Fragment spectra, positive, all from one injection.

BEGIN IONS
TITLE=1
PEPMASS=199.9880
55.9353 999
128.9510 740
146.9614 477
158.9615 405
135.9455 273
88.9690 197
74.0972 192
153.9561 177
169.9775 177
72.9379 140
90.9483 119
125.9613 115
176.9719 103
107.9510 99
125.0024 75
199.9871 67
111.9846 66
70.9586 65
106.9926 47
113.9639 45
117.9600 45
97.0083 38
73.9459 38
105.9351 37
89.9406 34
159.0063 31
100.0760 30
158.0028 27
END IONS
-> Likely inorganic or metal-containing ion. Estimated probability 0.80. Elutes at 9.8 min.

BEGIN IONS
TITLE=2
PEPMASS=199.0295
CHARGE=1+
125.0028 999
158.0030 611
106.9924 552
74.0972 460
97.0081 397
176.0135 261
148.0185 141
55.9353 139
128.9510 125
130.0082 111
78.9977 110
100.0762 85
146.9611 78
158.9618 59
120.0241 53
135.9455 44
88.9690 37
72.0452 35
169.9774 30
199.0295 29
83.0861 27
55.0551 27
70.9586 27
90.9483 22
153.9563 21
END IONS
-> No confident match or formula. Elutes at 9.8 min.

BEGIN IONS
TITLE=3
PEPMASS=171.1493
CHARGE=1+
72.0452 999 C3H6NO+ (C6H13N lost)
171.1493 993 C9H19N2O+ (precursor)
89.0716 908 C3H9N2O+ (C6H10 lost)
97.0081 595
148.0185 527
130.0082 371
120.0238 306
83.0862 231 C6H11+ (C3H8N2O lost)
55.0551 231 C4H7+
148.9769 156
78.9978 128
130.9667 92
84.0450 87 C4H6NO+ (C5H13N lost)
130.0499 70
102.0135 61
107.9511 48
69.0707 41 C5H9+
89.9402 40
143.0397 35
100.1123 29
159.1304 28
72.9380 28
111.0809 25
51.9465 22
END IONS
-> C9H19N2O+; most likely C9H18N2O as [M+H]+. No structure assigned. Estimated probability 0.79. Elutes at 9.8 min.
Chance of each structure for C9H18N2O [M+H]+: 3-Cyclohexyl-1,1-dimethylurea, CN(C)C(=O)NC1CCCCC1 (0.43); other (0.57)

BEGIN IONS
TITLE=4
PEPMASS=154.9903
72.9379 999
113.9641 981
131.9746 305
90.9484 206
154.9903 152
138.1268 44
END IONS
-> Likely inorganic or metal-containing ion. Estimated probability 0.80. Elutes at 9.8 min.

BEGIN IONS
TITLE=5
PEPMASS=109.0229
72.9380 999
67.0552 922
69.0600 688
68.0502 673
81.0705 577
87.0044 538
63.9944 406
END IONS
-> Likely inorganic or metal-containing ion. This scan alone may not settle the call. Estimated probability 0.78. Elutes at 9.8 min.

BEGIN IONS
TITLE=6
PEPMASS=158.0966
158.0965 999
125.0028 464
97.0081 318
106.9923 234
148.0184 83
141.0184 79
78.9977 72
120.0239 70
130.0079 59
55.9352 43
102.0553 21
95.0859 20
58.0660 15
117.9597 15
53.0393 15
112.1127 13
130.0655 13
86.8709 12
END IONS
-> Ion formula probably C11H12N+. May be an in-source fragment. Some main peaks are unassigned, so the spectrum may be mixed. Elutes at 9.8 min.

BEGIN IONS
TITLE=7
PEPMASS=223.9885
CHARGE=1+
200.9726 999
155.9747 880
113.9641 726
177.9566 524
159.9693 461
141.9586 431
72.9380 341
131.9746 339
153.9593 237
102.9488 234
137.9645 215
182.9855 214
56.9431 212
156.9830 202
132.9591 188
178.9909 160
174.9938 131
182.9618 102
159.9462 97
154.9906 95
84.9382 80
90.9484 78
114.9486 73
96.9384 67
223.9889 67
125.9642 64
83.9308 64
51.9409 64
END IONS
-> Likely inorganic or metal-containing ion. Estimated probability 0.80. Elutes at 9.8 min.

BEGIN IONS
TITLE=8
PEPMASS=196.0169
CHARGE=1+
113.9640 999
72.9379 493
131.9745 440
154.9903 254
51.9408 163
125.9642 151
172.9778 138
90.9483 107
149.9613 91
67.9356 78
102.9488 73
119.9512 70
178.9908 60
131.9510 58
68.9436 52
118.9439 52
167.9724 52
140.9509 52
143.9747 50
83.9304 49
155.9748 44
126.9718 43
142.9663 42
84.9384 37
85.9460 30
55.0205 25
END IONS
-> Likely inorganic or metal-containing ion. Estimated probability 0.80. Elutes at 9.8 min.

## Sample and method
Acquired on: Q Exactive
Run details: run type: pooled QC
Study: R 01.05 Mice fed with prebiotics or antibiotics IIN
Repository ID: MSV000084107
